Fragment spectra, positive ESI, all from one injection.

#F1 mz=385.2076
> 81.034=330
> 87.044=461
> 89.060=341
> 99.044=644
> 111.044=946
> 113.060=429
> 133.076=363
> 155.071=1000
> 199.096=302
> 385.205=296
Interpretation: Small ions: 155.071 C8H11O3+, 133.076 C8H9N2+, 113.060 C6H9O2+, 111.044 C6H7O2+, 99.044 C5H7O2+, 89.060 C4H9O2+, 87.044 C4H7O2+, 81.034 C5H5O+. No formula scored well. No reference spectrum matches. Eluted at 2.4 min.

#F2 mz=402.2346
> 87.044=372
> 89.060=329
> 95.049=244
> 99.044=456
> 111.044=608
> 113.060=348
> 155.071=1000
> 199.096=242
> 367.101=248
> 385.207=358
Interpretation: Small ions: 155.071 C8H11O3+, 113.060 C6H9O2+, 111.044 C6H7O2+, 99.044 C5H7O2+, 95.049 C6H7O+, 89.060 C4H9O2+, 87.044 C4H7O2+. No formula scored well. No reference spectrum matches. Eluted at 2.4 min.

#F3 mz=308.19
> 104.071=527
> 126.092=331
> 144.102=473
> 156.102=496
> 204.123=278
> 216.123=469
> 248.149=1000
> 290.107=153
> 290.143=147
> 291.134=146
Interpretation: Small ions: 144.102 C7H14NO2+, 104.071 C4H10NO2+. No formula scored well. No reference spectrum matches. Eluted at 2.5 min.

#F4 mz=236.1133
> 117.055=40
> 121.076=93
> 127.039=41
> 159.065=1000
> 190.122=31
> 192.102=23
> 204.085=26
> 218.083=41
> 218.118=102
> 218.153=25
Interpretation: Small ions: 159.065 C7H11O4+, 121.076 C7H9N2+. No formula scored well. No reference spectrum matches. Eluted at 2.5 min.

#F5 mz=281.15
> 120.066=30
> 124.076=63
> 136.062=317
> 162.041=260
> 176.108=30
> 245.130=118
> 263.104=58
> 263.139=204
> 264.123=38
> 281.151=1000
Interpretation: Small ions: 136.062 C5H6N5+, 124.076 C7H10NO+, 120.066 C4H10NO3+. No formula scored well. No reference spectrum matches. Eluted at 2.5 min.

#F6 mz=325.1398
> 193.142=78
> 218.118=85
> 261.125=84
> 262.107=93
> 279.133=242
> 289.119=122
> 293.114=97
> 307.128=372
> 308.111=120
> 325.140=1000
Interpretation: No formula scored well. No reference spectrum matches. Eluted at 2.5 min.

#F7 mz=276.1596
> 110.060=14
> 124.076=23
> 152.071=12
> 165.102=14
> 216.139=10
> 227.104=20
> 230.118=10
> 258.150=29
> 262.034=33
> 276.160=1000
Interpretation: Small ions: 152.071 C8H10NO2+, 124.076 C7H10NO+, 110.060 C6H8NO+. No formula scored well. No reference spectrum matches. Eluted at 2.5 min.

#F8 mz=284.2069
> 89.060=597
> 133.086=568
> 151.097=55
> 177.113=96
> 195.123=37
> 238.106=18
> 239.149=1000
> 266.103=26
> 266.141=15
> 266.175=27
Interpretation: Small ions: 151.097 C6H15O4+. No formula scored well. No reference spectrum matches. Eluted at 2.5 min.

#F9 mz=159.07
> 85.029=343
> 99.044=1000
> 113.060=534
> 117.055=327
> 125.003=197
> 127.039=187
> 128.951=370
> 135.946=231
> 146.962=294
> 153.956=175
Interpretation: Likely inorganic or metal-containing ion. A better scan would help confirm this. Eluted at 2.5 min.

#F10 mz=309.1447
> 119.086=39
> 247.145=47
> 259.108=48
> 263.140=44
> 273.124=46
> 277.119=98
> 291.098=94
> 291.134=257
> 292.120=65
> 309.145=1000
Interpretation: Small ions: 119.086 C9H11+. No formula scored well. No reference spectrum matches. Eluted at 2.5 min.

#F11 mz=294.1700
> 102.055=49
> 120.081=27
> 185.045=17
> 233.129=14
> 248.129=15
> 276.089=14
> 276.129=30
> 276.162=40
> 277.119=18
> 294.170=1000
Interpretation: Small ions: 120.081 C8H10N+, 102.055 C4H8NO2+. No formula scored well. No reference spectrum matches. Eluted at 2.5 min.

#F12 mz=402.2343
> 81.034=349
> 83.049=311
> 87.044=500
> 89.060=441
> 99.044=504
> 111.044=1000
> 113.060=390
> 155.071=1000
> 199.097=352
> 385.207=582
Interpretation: Small ions: 155.071 C8H11O3+, 113.060 C6H9O2+, 111.044 C6H7O2+, 99.044 C5H7O2+, 89.060 C4H9O2+, 87.044 C4H7O2+, 83.049 C5H7O+, 81.034 C5H5O+. No formula scored well. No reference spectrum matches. Eluted at 2.6 min.

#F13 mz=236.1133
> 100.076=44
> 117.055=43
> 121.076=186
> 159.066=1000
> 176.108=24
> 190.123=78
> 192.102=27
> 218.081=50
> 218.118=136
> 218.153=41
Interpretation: Small ions: 159.066 C7H11O4+, 121.076 C7H9N2+. No formula scored well. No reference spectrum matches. Eluted at 2.6 min.

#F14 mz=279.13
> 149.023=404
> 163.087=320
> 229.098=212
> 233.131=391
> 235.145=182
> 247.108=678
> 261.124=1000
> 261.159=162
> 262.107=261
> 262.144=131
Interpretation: No formula scored well. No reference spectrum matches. Eluted at 2.6 min.

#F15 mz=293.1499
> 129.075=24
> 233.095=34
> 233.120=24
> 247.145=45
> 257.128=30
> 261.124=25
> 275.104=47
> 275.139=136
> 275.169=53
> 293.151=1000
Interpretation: No formula scored well. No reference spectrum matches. Eluted at 2.6 min.

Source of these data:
Source given for the study: environmental samples
Instrument: Q Exactive
Study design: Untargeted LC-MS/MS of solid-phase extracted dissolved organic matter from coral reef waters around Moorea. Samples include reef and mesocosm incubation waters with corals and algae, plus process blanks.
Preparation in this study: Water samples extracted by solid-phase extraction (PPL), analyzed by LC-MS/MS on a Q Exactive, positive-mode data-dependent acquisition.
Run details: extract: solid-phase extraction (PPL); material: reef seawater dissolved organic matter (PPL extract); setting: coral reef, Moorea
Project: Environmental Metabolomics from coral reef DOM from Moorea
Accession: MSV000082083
